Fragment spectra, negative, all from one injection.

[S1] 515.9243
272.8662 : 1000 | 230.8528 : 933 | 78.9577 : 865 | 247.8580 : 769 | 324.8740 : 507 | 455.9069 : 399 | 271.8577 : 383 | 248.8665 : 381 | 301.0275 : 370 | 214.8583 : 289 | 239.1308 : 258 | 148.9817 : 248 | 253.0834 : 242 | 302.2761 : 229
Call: Reads as inorganic or metal-containing ion. Confidence 0.80.

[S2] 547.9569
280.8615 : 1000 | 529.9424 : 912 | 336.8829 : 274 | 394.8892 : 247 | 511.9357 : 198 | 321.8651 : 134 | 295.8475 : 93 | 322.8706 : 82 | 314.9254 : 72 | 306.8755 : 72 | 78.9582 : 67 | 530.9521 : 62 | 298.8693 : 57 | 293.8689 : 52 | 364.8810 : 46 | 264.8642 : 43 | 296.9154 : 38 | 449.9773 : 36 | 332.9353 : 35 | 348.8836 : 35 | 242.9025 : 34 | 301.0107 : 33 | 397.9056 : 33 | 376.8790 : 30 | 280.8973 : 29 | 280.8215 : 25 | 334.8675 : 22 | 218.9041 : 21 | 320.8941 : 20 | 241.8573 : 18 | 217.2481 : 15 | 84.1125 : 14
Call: Reads as inorganic or metal-containing ion. Confidence 0.80.

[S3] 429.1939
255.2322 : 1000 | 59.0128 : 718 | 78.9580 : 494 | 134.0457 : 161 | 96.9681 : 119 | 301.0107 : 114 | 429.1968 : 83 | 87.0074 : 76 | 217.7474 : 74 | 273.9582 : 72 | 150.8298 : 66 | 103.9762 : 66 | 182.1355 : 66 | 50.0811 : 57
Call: Low-mass fragments fit 87.0074 C3H3O3-, 59.0128 C2H3O2-.

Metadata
Species named by the depositors: Rattus norvegicus
Mass spectrometer: Thermo Q Exactive HF-X Orbitrap
Sample: method: negative ion mode, reversed phase HSS T3; chromatography: Reversed phase; ACQUITY UPLC HSS T3 (100 x 2.1mm,1.8um); material: Rat H9C2 cell line
Title: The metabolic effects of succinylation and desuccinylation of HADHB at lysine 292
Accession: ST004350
